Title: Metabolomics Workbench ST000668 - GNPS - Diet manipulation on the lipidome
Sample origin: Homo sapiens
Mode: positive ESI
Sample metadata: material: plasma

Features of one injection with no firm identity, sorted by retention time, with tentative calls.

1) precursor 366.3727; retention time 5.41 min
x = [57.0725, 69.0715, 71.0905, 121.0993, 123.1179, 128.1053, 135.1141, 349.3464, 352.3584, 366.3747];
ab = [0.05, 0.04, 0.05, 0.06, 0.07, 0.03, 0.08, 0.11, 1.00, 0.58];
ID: Tentatively the lipid FA 24:1 amide (C24H47NO, [M+H]+). This scan alone may not settle the call. Estimated probability 0.69.
Annotated peaks: 349.3464 C24H45O+ (loss of NH3); 352.3584 C23H46NO+ (loss of CH2); 366.3747 C24H48NO+ (precursor)

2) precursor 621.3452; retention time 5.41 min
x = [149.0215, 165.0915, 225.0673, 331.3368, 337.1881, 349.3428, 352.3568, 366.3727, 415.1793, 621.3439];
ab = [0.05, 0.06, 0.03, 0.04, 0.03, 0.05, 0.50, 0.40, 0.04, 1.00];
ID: Reads as siloxane background ion. This scan alone may not settle the call. Estimated probability 0.93.

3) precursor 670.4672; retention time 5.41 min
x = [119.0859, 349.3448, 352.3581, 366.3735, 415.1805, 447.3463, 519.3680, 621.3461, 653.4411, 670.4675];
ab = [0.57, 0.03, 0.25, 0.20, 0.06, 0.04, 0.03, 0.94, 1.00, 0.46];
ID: Best ion formula, uncertain: C40H64NO7+. This scan alone may not settle the call. Estimated probability 0.75.
Annotated peaks: 119.0859 C9H11+; 352.3581 C23H46NO+; 366.3735 C24H48NO+; 653.4411 C40H61O7+ (loss of NH3); 670.4675 C40H64NO7+ (precursor)

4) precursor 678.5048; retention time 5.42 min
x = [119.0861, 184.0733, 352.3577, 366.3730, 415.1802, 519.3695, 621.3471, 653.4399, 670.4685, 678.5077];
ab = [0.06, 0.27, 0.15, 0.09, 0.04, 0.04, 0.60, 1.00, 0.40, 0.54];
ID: Composition C36H73NO8P+; not identified further. Much of the strong signal is not assigned to this ion.

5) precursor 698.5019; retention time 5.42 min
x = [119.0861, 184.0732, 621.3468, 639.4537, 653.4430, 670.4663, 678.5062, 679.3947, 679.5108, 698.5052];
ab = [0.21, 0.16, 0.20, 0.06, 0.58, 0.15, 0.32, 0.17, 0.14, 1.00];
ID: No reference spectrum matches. Formula: undetermined. Precursor loses C2H7N to 653.4430. Low-mass fragments fit 119.0861 C9H11+.

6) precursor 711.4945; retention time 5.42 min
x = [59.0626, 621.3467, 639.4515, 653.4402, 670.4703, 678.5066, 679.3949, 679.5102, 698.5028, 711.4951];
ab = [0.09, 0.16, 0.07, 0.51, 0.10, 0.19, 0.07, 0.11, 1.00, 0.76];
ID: Best ion formula, uncertain: C40H72O8P+. This ion alone may not settle the call. Much of the strong signal is not assigned to this ion.

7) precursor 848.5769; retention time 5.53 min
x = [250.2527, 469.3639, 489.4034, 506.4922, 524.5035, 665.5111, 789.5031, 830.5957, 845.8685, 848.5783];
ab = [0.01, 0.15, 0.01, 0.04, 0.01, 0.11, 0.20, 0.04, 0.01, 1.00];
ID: C46H84NNaO9P+; most likely C46H84NO9P as [M+Na]+. No structure assigned. Likely class: Glycerophospholipids. Estimated probability 0.85.
Annotated peaks: 250.2527 C17H32N+; 789.5031 C43H75NaO9P+ (loss of C3H9N); 848.5783 C46H84NNaO9P+ (precursor)

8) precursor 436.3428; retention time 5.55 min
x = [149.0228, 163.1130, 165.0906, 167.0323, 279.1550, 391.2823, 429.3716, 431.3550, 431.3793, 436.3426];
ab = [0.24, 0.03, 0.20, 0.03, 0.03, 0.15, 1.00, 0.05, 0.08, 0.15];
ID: Best ion formula, uncertain: C26H46NO4+. This spectrum alone may not be enough to confirm it. Much of the strong signal is not assigned to this ion.

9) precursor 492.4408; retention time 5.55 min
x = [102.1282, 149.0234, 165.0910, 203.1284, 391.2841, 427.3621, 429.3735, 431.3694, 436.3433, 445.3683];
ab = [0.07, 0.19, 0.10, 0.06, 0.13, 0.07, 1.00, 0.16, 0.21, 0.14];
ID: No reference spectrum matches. Ranked ion formulas (unconfirmed): C31H58NO3+ 0.15. Low-mass fragments fit 102.1282 C6H16N+.

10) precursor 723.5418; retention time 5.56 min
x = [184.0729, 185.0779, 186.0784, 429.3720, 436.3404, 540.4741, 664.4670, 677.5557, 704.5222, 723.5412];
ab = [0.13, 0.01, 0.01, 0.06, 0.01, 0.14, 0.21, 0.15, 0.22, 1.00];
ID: Probably SM 34:2;O2, C39H77N2O6P, as [M+Na]+. This scan alone may not settle the call. Estimated probability 0.84.
Annotated peaks: 664.4670 C36H68NNaO6P+ (loss of C3H9N); 723.5412 C39H77N2NaO6P+ (precursor)

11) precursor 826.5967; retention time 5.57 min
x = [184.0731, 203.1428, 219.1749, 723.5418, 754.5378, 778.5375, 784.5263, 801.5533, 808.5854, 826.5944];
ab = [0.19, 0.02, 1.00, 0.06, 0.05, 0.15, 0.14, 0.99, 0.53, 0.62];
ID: Tentatively the lipid PC 38:4;O (C46H84NO9P, [M+H]+). This ion alone may not settle the call. Estimated probability 0.61.
Annotated peaks: 184.0731 C5H15NO4P+; 219.1749 C15H23O+; 754.5378 C42H77NO8P+ (loss of C4H8O); 778.5375 C44H77NO8P+ (loss of C2H8O); 808.5854 C46H83NO8P+ (loss of H2O); 826.5944 C46H85NO9P+ (precursor)

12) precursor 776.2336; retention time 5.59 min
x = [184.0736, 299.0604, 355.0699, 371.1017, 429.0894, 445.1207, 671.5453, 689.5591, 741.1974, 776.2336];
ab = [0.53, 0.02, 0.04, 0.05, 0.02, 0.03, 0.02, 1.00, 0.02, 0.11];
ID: Reads as siloxane background ion. This scan alone may not settle the call. Estimated probability 0.93.

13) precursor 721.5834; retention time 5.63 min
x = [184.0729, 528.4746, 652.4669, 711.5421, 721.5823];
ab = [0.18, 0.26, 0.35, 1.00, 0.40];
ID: Best ion formula, uncertain: C39H82N2O7P+. This scan alone may not settle the call. Much of the strong signal is not assigned to this ion.

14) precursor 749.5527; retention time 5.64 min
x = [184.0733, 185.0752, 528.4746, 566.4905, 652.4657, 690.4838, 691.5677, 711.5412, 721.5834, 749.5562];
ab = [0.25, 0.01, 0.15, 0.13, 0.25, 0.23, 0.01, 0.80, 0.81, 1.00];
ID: Best ion formula, uncertain: C41H79N2NaO6P+. This scan alone may not settle the call. Estimated probability 0.54.
Annotated peaks: 652.4657 C35H68NNaO6P+ (loss of C6H11N); 690.4838 C38H70NNaO6P+ (loss of C3H9N); 749.5562 C41H79N2NaO6P+ (precursor)

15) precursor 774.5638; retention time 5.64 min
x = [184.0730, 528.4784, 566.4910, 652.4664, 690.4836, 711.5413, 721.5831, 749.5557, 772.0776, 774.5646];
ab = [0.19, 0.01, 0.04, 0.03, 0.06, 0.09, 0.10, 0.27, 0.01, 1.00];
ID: Best ion formula, uncertain: C42H81NO9P+. Likely class: Glycerophospholipids. Estimated probability 0.65.
Annotated peaks: 184.0730 C5H15NO4P+; 528.4784 C35H62NO2+; 566.4910 C31H69NO5P+; 690.4836 C40H69NO6P+ (loss of C2H12O3); 774.5646 C42H81NO9P+ (precursor)

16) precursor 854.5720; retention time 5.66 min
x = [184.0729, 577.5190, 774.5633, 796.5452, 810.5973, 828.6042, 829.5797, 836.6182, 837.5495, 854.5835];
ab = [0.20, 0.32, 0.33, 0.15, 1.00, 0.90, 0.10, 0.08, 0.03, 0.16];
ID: Best ion formula, uncertain: C43H85NO13P+. This scan alone may not settle the call.

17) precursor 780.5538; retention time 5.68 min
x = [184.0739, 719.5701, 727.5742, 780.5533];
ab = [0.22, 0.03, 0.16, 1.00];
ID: C44H79NO8P+; most likely C44H78NO8P as [M+H]+. No structure assigned. Likely class: Glycerophospholipids. Estimated probability 0.88.
Annotated peaks: 184.0739 C5H15NO4P+; 780.5533 C44H79NO8P+ (precursor)

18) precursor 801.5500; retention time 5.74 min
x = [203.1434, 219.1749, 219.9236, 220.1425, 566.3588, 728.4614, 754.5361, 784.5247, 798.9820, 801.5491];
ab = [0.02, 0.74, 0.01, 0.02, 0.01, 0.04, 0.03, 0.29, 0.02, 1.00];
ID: [M+NH4]+ of C48H69N3O6; best candidate, uncertain: Irganox 3114, CC(C)(C)c1cc(Cn2c(=O)n(Cc3cc(C(C)(C)C)c(O)c(C(C)(C)C)c3)c(=O)n(Cc3cc(C(C)(C)C)c(O)c(C(C)(C)C)c3)c2=O)cc(C(C)(C)C)c1O. Likely class: Benzene and substituted derivatives. Estimated probability 0.66.
Annotated peaks: 219.1749 C15H23O+; 728.4614 C44H62N3O6+ (loss of C4H11N); 784.5247 C48H70N3O6+ (loss of NH3); 801.5491 C48H73N4O6+ (precursor)
Candidates for C48H69N3O6 [M+NH4]+, with the chance of each: 66% Irganox 3114, CC(C)(C)c1cc(Cn2c(=O)n(Cc3cc(C(C)(C)C)c(O)c(C(C)(C)C)c3)c(=O)n(Cc3cc(C(C)(C)C)c(O)c(C(C)(C)C)c3)c2=O)cc(C(C)(C)C)c1O; 34% not listed

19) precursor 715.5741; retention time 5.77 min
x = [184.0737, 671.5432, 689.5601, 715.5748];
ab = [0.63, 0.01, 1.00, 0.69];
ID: Probably SM 35:2;O2, C40H79N2O6P, as [M+H]+. Estimated probability 0.86.
Annotated peaks: 184.0737 C5H15NO4P+; 689.5601 C38H78N2O6P+ (loss of C2H2); 715.5748 C40H80N2O6P+ (precursor)

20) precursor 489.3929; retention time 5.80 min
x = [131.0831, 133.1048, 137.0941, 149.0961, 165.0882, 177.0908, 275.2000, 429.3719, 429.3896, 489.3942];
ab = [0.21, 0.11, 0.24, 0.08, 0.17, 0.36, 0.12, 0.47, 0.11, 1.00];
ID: Best ion formula, uncertain: C31H53O4+. Estimated probability 0.82.
Annotated peaks: 149.0961 C10H13O+; 177.0908 C11H13O2+; 275.2000 C18H27O2+; 429.3719 C29H49O2+ (loss of C2H4O2); 489.3942 C31H53O4+ (precursor)

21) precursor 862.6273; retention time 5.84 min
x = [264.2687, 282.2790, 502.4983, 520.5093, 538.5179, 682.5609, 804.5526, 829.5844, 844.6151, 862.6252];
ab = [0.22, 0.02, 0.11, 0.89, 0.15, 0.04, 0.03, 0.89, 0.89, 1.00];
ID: Tentatively the lipid Hex2Cer 34:1;O2 (C46H87NO13, [M+H]+). Estimated probability 0.64.
Annotated peaks: 264.2687 C18H34N+; 502.4983 C34H64NO+; 520.5093 C34H66NO2+; 538.5179 C34H68NO3+; 682.5609 C40H76NO7+; 844.6151 C46H86NO12+ (loss of H2O); 862.6252 C46H88NO13+ (precursor)

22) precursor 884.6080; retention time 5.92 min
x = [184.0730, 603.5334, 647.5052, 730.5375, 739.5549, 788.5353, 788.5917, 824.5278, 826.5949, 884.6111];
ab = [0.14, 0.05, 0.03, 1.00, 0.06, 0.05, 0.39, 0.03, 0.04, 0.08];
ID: Tentatively the lipid Hex2Cer 34:1;O2 (C46H87NO13, [M+Na]+). This ion alone may not settle the call. Estimated probability 0.59.
Annotated peaks: 739.5549 C39H79O12+; 788.5917 C43H82NO11+ (loss of C3H5NaO2); 884.6111 C46H87NNaO13+ (precursor)

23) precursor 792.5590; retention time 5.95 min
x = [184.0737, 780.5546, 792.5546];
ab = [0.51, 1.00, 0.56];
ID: C45H79NO8P+; most likely C45H78NO8P as [M+H]+. No structure assigned. This scan alone may not settle the call. Estimated probability 0.80.
Annotated peaks: 184.0737 C5H15NO4P+; 792.5546 C45H79NO8P+ (precursor)

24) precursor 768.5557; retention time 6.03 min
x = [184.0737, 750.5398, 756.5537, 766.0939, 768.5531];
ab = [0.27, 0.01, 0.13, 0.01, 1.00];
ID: C43H79NO8P+; most likely C43H78NO8P as [M+H]+. No structure assigned. Likely class: Glycerophospholipids. Estimated probability 0.81.
Annotated peaks: 184.0737 C5H15NO4P+; 750.5398 C43H77NO7P+ (loss of H2O); 768.5531 C43H79NO8P+ (precursor)

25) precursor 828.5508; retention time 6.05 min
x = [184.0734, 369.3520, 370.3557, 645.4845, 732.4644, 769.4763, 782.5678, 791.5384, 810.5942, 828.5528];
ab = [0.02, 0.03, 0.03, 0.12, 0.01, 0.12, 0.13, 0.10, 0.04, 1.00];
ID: Best ion formula, uncertain: C46H80NNaO8P+. Likely class: Glycerophospholipids. Estimated probability 0.71.
Annotated peaks: 369.3520 C27H45+; 769.4763 C43H71NaO8P+ (loss of C3H9N); 828.5528 C46H80NNaO8P+ (precursor)

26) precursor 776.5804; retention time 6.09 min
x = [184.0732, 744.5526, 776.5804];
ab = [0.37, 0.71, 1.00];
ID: Best ion formula, uncertain: C42H83NO9P+. Likely class: Glycerophospholipids. This scan alone may not settle the call. Estimated probability 0.77.
Annotated peaks: 184.0732 C5H15NO4P+; 744.5526 C41H79NO8P+ (loss of CH4O); 776.5804 C42H83NO9P+ (precursor)

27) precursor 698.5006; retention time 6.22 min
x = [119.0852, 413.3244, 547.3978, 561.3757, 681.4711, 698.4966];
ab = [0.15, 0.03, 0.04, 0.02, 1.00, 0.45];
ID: Best ion formula, uncertain: C42H68NO7+. Estimated probability 0.58.
Annotated peaks: 119.0852 C9H11+; 681.4711 C42H65O7+ (loss of NH3); 698.4966 C42H68NO7+ (precursor)
Candidates for C42H64O7 [M+NH4]+, with the chance of each: 14% CCCCCCCCCCCCCCCCCC(=O)OCC(O)C1OC(c2ccc(C)c(C)c2)OC2COC(c3ccc(C)c(C)c3)OC21; 86% not listed

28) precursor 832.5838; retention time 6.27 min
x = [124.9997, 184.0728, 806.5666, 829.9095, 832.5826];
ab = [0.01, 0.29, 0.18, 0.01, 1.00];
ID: Probably PC 40:7, C48H82NO8P, as [M+H]+. Estimated probability 0.83.
Annotated peaks: 184.0728 C5H15NO4P+; 806.5666 C46H81NO8P+ (loss of C2H2); 832.5826 C48H83NO8P+ (precursor)

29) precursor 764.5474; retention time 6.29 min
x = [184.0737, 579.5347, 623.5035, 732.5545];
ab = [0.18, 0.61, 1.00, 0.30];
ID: C40H79NO10P+; most likely C40H78NO10P as [M+H]+. No structure assigned. Likely class: Glycerophospholipids. This scan alone may not settle the call. Estimated probability 0.81.
Annotated peaks: 184.0737 C5H15NO4P+; 579.5347 C37H71O4+

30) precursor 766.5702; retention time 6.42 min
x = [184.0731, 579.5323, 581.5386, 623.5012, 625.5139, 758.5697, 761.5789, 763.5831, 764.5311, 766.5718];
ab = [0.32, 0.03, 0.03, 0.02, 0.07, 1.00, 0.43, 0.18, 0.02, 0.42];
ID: Best ion formula, uncertain: C44H81NO7P+. Much of the strong signal is not assigned to this ion.
